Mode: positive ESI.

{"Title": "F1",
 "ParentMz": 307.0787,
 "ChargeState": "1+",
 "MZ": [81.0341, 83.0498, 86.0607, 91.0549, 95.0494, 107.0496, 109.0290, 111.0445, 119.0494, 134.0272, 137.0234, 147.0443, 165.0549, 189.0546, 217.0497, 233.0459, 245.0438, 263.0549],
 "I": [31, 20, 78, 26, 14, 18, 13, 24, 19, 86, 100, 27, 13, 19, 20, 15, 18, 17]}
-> Tentative composition C13H16NaO7+. Another ion of the same compound would help confirm this. tR 319 s.
Peaks:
- 81.0341 C5H5O+
- 83.0498 C5H7O+
- 91.0549 C7H7+
- 95.0494 C6H7O+
- 107.0496 C7H7O+
- 109.0290 C6H5O2+
- 111.0445 C6H7O2+
- 119.0494 C8H7O+
- 137.0234 C7H5O3+
- 147.0443 C9H7O2+
- 165.0549 C9H9O3+
- 189.0546 C11H9O3+
- 217.0497 C12H9O4+ loss of CH7NaO3
- 233.0459 C12H9O5+ loss of CH7NaO2

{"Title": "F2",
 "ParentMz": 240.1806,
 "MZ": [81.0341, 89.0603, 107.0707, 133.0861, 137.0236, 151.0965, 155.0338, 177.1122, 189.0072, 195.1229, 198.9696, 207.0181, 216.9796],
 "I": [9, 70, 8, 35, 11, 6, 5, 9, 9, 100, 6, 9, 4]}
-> Tentatively 3,6,9,12-Tetraoxatetradecan-1-ol, CCOCCOCCOCCOCCO (C10H22O5, [M+NH4]+). tR 348 s.
Candidates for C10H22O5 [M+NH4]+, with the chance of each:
- 3,6,9,12-Tetraoxatetradecan-1-ol, CCOCCOCCOCCOCCO, p=0.69
- something else, p=0.31
Peaks:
- 81.0341 C5H5O+
- 89.0603 C4H9O2+
- 107.0707 C4H11O3+
- 151.0965 C6H15O4+ loss of C4H11NO
- 177.1122 C8H17O4+ loss of C2H9NO
- 195.1229 C8H19O5+ loss of C2H7N

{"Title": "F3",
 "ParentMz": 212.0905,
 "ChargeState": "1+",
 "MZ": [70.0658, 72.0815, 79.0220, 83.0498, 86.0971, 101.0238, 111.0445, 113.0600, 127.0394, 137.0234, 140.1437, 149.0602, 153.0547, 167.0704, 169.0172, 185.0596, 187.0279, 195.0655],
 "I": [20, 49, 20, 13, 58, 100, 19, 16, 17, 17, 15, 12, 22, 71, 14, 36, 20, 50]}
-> Mass differences fit NH3 to 195.0655, CH3NO to 167.0704. Small ions: 153.0547 C8H9O3+, 127.0394 C6H7O3+, 113.0600 C6H9O2+, 111.0445 C6H7O2+, 101.0238 C4H5O3+, 86.0971 C5H12N+, 83.0498 C5H7O+. tR 336 s.

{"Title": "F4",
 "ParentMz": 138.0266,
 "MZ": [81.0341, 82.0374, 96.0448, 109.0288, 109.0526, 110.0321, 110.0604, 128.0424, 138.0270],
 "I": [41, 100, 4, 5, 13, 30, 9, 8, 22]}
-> Composition C7H5O3+; not identified further. The selected precursor is its M+1 isotope peak. tR 312 s.

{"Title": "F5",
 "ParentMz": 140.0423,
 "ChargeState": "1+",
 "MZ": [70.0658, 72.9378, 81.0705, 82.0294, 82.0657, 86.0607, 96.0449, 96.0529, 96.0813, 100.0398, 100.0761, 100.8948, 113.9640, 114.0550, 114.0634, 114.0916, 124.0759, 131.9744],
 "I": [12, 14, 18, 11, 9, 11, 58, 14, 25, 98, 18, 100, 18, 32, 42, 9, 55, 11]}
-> Mass differences fit CO2 to 96.0529. tR 314 s.

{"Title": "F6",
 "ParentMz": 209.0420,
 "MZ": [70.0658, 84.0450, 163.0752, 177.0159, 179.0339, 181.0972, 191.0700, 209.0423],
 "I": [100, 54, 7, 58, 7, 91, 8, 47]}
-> Mass differences fit CH4O to 177.0159. tR 328 s.

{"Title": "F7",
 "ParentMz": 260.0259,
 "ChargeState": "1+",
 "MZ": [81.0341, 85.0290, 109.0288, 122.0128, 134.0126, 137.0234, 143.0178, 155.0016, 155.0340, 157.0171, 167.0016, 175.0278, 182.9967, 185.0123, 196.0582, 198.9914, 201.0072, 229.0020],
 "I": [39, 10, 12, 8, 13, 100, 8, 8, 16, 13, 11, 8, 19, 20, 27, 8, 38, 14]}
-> Small ions: 155.0340 C7H7O4+. tR 316 s.

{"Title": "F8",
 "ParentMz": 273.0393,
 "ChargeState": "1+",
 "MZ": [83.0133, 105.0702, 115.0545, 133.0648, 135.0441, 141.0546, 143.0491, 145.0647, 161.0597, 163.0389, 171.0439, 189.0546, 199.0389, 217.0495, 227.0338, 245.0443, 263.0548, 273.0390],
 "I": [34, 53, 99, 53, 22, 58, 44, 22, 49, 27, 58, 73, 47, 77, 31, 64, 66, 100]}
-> Composition C14H9O6+; not identified further. tR 312 s.

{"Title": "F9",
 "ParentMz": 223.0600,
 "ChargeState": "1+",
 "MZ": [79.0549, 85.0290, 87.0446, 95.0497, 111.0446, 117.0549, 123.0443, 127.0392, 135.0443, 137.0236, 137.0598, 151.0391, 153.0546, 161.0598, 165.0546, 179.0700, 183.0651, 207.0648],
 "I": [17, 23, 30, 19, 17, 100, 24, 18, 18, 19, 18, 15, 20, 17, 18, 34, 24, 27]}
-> Mass differences fit CO2 to 179.0700, C3H2O3 to 137.0598. Small ions: 153.0546 C8H9O3+, 127.0392 C6H7O3+, 123.0443 C7H7O2+, 117.0549 C5H9O3+, 111.0446 C6H7O2+, 95.0497 C6H7O+, 87.0446 C4H7O2+, 85.0290 C4H5O2+. tR 328 s.

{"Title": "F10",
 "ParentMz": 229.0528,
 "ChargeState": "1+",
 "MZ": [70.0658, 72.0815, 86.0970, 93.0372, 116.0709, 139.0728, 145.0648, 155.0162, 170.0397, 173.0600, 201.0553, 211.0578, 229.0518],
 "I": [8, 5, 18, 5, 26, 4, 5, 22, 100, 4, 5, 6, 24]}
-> Not annotated. tR 325 s.

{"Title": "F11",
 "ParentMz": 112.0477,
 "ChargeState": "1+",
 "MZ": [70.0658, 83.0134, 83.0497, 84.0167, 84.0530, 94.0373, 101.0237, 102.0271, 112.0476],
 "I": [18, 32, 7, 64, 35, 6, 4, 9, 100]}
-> Mass differences fit CO to 84.0530, C2H4 to 84.0167. tR 332 s.

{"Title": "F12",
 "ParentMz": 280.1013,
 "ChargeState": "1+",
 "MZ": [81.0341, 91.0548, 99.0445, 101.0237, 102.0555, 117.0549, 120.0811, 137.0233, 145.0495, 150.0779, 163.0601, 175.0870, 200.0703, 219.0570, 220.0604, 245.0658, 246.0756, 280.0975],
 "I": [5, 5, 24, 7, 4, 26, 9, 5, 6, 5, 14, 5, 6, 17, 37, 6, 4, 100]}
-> Mass differences fit H2O + NH3 to 245.0658. Small ions: 163.0601 C6H11O5+, 150.0779 C6H8N5+, 145.0495 C6H9O4+, 137.0233 C7H5O3+, 120.0811 C8H10N+, 117.0549 C5H9O3+, 102.0555 C4H8NO2+, 101.0237 C4H5O3+, 99.0445 C5H7O2+, 91.0548 C7H7+, 81.0341 C5H5O+. tR 312 s.

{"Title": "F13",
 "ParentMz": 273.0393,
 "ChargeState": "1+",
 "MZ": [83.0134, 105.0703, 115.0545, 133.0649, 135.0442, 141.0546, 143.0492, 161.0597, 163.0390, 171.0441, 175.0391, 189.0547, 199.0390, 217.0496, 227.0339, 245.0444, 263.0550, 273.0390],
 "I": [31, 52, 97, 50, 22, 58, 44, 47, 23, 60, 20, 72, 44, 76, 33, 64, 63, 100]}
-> Composition C14H9O6+; not identified further. tR 337 s.

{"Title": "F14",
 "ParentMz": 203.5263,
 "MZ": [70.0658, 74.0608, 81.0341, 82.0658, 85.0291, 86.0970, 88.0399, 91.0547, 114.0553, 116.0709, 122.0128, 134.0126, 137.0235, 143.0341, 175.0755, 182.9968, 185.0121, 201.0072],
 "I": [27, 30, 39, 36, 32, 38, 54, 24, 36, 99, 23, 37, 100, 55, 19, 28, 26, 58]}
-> Unknown. tR 338 s.

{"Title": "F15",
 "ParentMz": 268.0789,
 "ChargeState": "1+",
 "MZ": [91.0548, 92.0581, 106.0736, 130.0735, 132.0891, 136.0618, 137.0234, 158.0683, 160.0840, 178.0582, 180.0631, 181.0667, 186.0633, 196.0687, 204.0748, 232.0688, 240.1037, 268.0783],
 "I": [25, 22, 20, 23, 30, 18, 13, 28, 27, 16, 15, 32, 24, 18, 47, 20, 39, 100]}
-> Tentative composition C10H15NNaO6+. Another ion of the same compound would help confirm this. tR 317 s.

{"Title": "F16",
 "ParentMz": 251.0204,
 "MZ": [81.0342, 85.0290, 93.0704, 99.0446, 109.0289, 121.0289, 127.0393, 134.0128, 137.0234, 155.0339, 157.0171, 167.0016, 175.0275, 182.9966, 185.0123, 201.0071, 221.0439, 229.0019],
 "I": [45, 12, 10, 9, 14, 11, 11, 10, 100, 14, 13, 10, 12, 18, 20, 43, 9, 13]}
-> Small ions: 127.0393 C6H7O3+, 109.0289 C6H5O2+, 85.0290 C4H5O2+. tR 333 s.

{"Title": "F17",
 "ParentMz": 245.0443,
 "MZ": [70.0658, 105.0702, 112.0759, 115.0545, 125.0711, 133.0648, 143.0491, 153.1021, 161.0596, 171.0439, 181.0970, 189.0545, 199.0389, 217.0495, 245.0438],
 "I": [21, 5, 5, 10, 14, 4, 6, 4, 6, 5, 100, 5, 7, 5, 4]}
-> Small ions: 143.0491 C10H7O+, 125.0711 C6H9N2O+, 115.0545 C9H7+. tR 339 s.

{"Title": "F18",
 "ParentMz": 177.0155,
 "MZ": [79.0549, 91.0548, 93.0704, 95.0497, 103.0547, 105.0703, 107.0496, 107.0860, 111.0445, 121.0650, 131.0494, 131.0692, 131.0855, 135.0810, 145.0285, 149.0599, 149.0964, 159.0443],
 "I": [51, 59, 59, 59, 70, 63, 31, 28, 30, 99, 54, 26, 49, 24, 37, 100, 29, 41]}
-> Not annotated. tR 323 s.

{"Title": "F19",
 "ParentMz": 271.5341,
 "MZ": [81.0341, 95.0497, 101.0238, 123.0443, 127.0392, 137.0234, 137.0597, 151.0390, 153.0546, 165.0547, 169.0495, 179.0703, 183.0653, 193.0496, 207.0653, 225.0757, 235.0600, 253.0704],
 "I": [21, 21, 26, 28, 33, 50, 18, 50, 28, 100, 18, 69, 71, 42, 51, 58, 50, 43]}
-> Unknown. tR 333 s.

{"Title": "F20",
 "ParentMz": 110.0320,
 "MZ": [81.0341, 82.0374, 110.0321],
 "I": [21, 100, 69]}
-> Tentative composition C6H5O2+. The selected precursor is its M+1 isotope peak. tR 313 s.

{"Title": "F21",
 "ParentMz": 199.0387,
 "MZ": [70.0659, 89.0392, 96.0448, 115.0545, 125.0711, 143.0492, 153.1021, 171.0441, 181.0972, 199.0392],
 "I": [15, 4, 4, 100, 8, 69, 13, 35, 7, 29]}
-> Mass differences fit CO to 171.0441. Small ions: 143.0492 C10H7O+, 115.0545 C9H7+. tR 324 s.

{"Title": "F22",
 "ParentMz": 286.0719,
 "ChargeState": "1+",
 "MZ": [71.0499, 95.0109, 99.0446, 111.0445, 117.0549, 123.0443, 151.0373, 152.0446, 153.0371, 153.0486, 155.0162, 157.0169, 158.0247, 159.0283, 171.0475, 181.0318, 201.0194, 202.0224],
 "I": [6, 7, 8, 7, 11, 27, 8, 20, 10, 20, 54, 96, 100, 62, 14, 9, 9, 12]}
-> Tentative composition C10H17NNaO5S+. This scan alone may not settle the call. tR 315 s.
Peaks:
- 71.0499 C4H7O+
- 95.0109 C3H4NaO2+
- 99.0446 C5H7O2+
- 111.0445 C6H7O2+
- 117.0549 C5H9O3+
- 123.0443 C7H7O2+
- 151.0373 C6H8NaO3+
- 153.0371 C8H9OS+
- 155.0162 C7H7O2S+
- 157.0169 C3H9O5S+
- 158.0247 C4H9NNaO2S+
- 159.0283 C6H7O5+
- 171.0475 C8H11O2S+
- 181.0318 C9H9O2S+
- 201.0194 C6H10NaO4S+ loss of C4H7NO

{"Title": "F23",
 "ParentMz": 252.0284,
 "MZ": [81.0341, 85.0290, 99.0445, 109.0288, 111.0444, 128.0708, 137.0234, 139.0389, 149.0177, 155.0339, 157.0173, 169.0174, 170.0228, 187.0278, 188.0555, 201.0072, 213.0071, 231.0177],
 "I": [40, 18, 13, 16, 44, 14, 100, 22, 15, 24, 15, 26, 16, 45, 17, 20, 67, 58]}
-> Small ions: 155.0339 C7H7O4+, 139.0389 C7H7O3+, 137.0234 C7H5O3+, 128.0708 C6H10NO2+, 111.0444 C6H7O2+, 109.0288 C6H5O2+, 99.0445 C5H7O2+, 85.0290 C4H5O2+, 81.0341 C5H5O+. tR 324 s.

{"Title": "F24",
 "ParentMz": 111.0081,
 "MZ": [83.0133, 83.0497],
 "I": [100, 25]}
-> Tentative composition C5H3O3+. May be an in-source fragment. tR 324 s.
Peaks:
- 83.0133 C4H3O2+ loss of CO

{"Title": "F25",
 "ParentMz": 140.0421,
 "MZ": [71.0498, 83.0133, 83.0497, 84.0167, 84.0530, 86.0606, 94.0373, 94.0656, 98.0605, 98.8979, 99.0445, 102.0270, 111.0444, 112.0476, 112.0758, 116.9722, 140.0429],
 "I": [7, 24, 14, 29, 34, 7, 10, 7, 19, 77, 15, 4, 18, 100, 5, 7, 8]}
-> Tentative composition C7H7O3+. The selected precursor is its M+1 isotope peak. tR 339 s.

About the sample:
Study organism: Streptomyces
Acquired on: Q Exactive
Genotype: wild type
Extract: methanol
Title: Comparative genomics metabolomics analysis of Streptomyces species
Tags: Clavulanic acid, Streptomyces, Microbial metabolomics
